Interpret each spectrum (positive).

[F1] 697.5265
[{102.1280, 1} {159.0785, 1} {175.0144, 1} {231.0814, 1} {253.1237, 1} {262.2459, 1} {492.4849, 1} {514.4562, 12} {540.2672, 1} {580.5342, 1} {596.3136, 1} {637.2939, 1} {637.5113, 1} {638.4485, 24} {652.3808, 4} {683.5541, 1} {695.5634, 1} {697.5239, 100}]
Likely the lipid SM 32:1;O2 (C37H75N2O6P, [M+Na]+). Confidence 0.84. It comes off at 5.3 min.
Assigned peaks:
  253.1237 C17H17O2+
  638.4485 C34H66NNaO6P+ loss of C3H9N
  697.5239 precursor

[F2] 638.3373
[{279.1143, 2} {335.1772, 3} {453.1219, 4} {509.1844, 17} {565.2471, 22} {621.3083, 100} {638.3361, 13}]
Tentative composition C33H54NO7P2+. Confidence 0.59. It comes off at 4.9 min.
Candidates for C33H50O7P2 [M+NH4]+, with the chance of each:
  CC(C)(C)c1ccc(OP2OCC3(CO2)COP(=O)(Oc2ccc(C(C)(C)C)cc2C(C)(C)C)OC3)c(C(C)(C)C)c1: 39%
  none of these: 61%
Assigned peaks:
  453.1219 C21H27O7P2+
  509.1844 C25H35O7P2+
  565.2471 C29H43O7P2+ loss of C4H11N
  621.3083 C33H51O7P2+ loss of NH3
  638.3361 precursor

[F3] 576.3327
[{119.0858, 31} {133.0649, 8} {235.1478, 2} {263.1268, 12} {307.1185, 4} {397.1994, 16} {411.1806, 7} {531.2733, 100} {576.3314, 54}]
Neutral losses: C2H7N to 531.2733. Low-mass fragments fit 119.0858 C9H11+. Ranked ion formulas (unconfirmed): C35H46NO6+ (94% of fragment height). It comes off at 2.8 min.

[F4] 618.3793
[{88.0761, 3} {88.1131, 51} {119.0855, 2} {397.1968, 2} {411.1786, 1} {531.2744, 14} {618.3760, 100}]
Low-mass fragments fit 88.1131 C5H14N+, 88.0761 C4H10NO+. It comes off at 2.8 min.

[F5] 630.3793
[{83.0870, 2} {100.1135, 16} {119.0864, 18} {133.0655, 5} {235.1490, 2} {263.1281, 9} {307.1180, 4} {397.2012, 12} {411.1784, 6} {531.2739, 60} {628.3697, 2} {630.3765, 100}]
Low-mass fragments fit 119.0864 C9H11+. Ranked ion formulas (unconfirmed): C39H52NO6+ (82% of fragment height). It comes off at 2.0 min.

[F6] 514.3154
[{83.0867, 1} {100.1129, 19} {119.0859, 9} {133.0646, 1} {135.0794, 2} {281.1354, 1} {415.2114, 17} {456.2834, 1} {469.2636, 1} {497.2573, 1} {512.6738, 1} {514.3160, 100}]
Tentative composition C30H44NO6+. A better scan would help confirm this. Confidence 0.79. It comes off at 1.0 min.
Assigned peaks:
  83.0867 C6H11+
  100.1129 C6H14N+
  119.0859 C9H11+
  135.0794 C9H11O+
  415.2114 C24H31O6+ loss of C6H13N
  514.3160 precursor

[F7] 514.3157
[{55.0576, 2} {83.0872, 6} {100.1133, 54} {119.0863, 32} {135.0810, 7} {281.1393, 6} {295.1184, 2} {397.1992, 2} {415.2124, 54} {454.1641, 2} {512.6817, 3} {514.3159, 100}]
Low-mass fragments fit 135.0810 C9H11O+, 119.0863 C9H11+. It comes off at 0.7 min.

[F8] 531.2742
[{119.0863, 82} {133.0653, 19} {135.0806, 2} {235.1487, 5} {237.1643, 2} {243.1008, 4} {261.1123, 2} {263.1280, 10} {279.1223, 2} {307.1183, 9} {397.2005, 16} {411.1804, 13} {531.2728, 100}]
Tentative composition C33H39O6+. Another ion of the same compound would help confirm this. Confidence 0.85. It comes off at 2.1 min.
Assigned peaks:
  119.0863 C9H11+
  133.0653 C9H9O+
  235.1487 C18H19+
  243.1008 C15H15O3+
  263.1280 C15H19O4+
  307.1183 C16H19O6+
  397.2005 C24H29O5+
  411.1804 C24H27O6+
  531.2728 precursor

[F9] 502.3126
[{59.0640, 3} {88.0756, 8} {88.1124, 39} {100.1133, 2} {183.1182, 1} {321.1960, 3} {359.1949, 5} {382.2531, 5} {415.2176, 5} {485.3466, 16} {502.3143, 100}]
Low-mass fragments fit 100.1133 C6H14N+, 88.1124 C5H14N+, 88.0756 C4H10NO+. It comes off at 2.8 min.

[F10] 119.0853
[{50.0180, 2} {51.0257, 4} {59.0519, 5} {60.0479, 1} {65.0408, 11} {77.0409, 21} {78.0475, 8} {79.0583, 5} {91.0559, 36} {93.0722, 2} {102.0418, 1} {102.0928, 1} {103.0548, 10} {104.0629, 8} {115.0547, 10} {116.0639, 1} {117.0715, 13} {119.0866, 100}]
Tentative composition C9H11+. May be an in-source fragment. It comes off at 0.7 min.

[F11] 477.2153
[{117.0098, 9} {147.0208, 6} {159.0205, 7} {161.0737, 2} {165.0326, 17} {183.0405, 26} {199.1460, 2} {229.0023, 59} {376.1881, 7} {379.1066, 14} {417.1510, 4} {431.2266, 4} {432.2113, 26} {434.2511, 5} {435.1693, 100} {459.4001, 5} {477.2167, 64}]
Tentative composition C22H39O7P2+. Confidence 0.74. It comes off at 1.6 min.
Assigned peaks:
  147.0208 C5H8O3P+
  159.0205 C6H8O3P+
  229.0023 C5H11O6P2+
  379.1066 C15H25O7P2+ loss of C7H14
  435.1693 C19H33O7P2+ loss of C3H6
  477.2167 precursor

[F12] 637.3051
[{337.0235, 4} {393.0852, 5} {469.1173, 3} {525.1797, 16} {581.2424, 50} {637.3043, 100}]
Tentative composition C33H51O8P2+. Another ion of the same compound would help confirm this. Confidence 0.72. It comes off at 2.7 min.
Assigned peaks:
  337.0235 C11H15O8P2+
  393.0852 C15H23O8P2+
  469.1173 C21H27O8P2+
  525.1797 C25H35O8P2+
  581.2424 C29H43O8P2+ loss of C4H8
  637.3043 precursor

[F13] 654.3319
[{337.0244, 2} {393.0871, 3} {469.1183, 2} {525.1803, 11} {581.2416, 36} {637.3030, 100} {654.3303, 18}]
Tentative composition C33H54NO8P2+. Confidence 0.51. It comes off at 2.7 min.
Candidates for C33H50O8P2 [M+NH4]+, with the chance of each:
  CC(C)(C)c1ccc(OP2(=O)OCC3(CO2)COP(=O)(Oc2ccc(C(C)(C)C)cc2C(C)(C)C)OC3)c(C(C)(C)C)c1: 38%
  none of these: 62%
Assigned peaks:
  525.1803 C25H35O8P2+
  581.2416 C29H43O8P2+ loss of C4H11N
  637.3030 C33H51O8P2+ loss of NH3
  654.3303 precursor

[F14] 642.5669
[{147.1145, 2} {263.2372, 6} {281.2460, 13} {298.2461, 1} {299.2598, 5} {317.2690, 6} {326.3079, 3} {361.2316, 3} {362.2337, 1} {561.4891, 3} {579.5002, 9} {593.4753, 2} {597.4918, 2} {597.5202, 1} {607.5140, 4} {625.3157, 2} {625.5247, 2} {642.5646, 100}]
Tentative composition C38H76NO6+. Confidence 0.69. It comes off at 3.1 min.
Candidates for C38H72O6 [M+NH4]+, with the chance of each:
  4,7-di(decanoyloxy)octyl decanoate, CCCCCCCCCC(=O)OCCCC(CCC(C)OC(=O)CCCCCCCCC)OC(=O)CCCCCCCCC: 10%
  none of these: 90%
Assigned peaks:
  263.2372 C18H31O+
  281.2460 C18H33O2+
  299.2598 C18H35O3+
  317.2690 C18H37O4+
  561.4891 C36H65O4+ loss of C2H11NO2
  579.5002 C36H67O5+ loss of C2H9NO
  642.5646 precursor

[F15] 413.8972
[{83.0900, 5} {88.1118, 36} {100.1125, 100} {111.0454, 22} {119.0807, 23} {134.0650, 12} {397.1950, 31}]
Low-mass fragments fit 119.0807 C4H11N2O2+, 100.1125 C6H14N+, 88.1118 C5H14N+. It comes off at 0.6 min.

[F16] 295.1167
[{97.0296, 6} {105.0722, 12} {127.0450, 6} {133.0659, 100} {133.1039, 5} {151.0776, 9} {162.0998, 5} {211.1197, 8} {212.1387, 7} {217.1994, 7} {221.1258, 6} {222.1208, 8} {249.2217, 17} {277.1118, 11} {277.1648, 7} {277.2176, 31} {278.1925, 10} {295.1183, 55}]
Tentative composition C15H19O6+. A better scan would help confirm this. Confidence 0.89. It comes off at 0.8 min.
Assigned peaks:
  133.0659 C9H9O+
  295.1183 precursor

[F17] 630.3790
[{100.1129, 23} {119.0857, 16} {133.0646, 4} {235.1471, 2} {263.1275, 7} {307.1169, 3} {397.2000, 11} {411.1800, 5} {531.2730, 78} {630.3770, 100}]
Low-mass fragments fit 119.0857 C9H11+, 100.1129 C6H14N+. Ranked ion formulas (unconfirmed): C39H52NO6+ (100% of fragment height). It comes off at 2.8 min.

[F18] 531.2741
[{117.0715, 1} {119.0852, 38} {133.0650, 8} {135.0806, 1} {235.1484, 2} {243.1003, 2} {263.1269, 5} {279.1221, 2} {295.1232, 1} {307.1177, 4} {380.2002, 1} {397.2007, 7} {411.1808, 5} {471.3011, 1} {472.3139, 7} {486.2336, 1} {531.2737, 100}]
Tentative composition C33H39O6+. Another ion of the same compound would help confirm this. Confidence 0.72. It comes off at 2.3 min.
Assigned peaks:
  119.0852 C9H11+
  133.0650 C9H9O+
  235.1484 C18H19+
  243.1003 C15H15O3+
  263.1269 C15H19O4+
  279.1221 C15H19O5+
  307.1177 C16H19O6+
  397.2007 C24H29O5+
  411.1808 C24H27O6+
  531.2737 precursor

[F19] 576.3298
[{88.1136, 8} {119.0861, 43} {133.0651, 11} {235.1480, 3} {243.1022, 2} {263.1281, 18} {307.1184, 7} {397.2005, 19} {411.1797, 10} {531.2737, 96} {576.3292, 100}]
Neutral losses: C2H7N to 531.2737. Low-mass fragments fit 119.0861 C9H11+. Ranked ion formulas (unconfirmed): C28H51NO9P+ (92% of fragment height); C35H46NO6+ (89% of fragment height). It comes off at 2.2 min.

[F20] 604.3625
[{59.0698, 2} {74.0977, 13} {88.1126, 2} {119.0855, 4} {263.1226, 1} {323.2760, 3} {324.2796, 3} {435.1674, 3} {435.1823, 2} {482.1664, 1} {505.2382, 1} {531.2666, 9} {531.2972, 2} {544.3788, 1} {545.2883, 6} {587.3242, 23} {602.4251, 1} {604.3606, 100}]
Neutral losses: C3H9N to 545.2883. Low-mass fragments fit 119.0855 C9H11+, 88.1126 C5H14N+. It comes off at 3.0 min.

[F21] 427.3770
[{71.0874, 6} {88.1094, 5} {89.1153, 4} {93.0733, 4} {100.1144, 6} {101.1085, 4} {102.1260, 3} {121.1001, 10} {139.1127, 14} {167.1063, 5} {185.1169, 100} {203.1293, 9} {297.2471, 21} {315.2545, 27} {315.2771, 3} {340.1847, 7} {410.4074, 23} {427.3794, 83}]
Likely formula C26H50O4 ([M+H]+, ion C26H51O4+). Class: Fatty Acyls. A better scan would help confirm this. Confidence 0.91. It comes off at 5.6 min.
Candidates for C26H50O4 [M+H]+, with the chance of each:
  Dioctyl sebacate, CCCCCCCCOC(=O)CCCCCCCCC(=O)OCCCCCCCC: 30%
  bis (2ethylhexyl) sebacate, CCCCC(CC)COC(=O)CCCCCCCCC(=O)OCC(CC)CCCC: 7%
  10-O-(2-ethylhexyl) 1-O-octyl decanedioate, CCCCCCCCOC(=O)CCCCCCCCC(=O)OCC(CC)CCCC: 5%
  bis(6-methylheptyl) decanedioate, CC(C)CCCCCOC(=O)CCCCCCCCC(=O)OCCCCCC(C)C: 3%
  none of these: 55%
Assigned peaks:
  121.1001 C9H13+
  139.1127 C9H15O+
  167.1063 C10H15O2+
  185.1169 C10H17O3+
  203.1293 C10H19O4+
  315.2545 C18H35O4+
  427.3794 precursor

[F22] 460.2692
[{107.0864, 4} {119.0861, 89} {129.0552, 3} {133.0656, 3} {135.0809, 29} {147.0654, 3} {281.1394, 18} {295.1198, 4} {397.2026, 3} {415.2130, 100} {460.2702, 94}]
Tentative composition C26H38NO6+. Confidence 0.59. It comes off at 0.5 min.
Assigned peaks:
  119.0861 C9H11+
  135.0809 C9H11O+
  281.1394 C15H21O5+
  415.2130 C24H31O6+ loss of C2H7N
  460.2702 precursor

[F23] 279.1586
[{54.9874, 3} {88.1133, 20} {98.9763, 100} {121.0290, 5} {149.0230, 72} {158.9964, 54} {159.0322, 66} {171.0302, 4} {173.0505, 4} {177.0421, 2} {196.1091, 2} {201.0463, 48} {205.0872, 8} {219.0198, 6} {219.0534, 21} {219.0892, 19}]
Tentative composition C16H23O4+. May be an in-source fragment. Some main peaks are unassigned, so the spectrum may be mixed. It comes off at 3.6 min.

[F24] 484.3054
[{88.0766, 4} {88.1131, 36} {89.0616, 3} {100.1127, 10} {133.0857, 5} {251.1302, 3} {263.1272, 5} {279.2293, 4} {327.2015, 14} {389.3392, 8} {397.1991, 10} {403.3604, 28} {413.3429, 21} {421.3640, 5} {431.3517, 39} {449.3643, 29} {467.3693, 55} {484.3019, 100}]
Low-mass fragments fit 100.1127 C6H14N+, 88.1131 C5H14N+, 88.0766 C4H10NO+. It comes off at 1.0 min.

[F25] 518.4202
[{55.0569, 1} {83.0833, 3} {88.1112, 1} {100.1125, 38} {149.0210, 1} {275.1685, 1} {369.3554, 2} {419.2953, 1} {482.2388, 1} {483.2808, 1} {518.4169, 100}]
Low-mass fragments fit 100.1125 C6H14N+. Ranked ion formulas (unconfirmed): C32H56NO4+ (51% of fragment height). It comes off at 4.9 min.

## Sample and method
Source: Homo sapiens
Study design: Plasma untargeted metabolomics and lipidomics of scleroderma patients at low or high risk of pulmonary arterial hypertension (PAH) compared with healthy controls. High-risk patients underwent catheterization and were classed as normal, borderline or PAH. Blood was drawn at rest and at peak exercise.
Material: plasma
Method: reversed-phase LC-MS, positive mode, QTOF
Treatment: rest
Clinical group: healthy control
Dataset: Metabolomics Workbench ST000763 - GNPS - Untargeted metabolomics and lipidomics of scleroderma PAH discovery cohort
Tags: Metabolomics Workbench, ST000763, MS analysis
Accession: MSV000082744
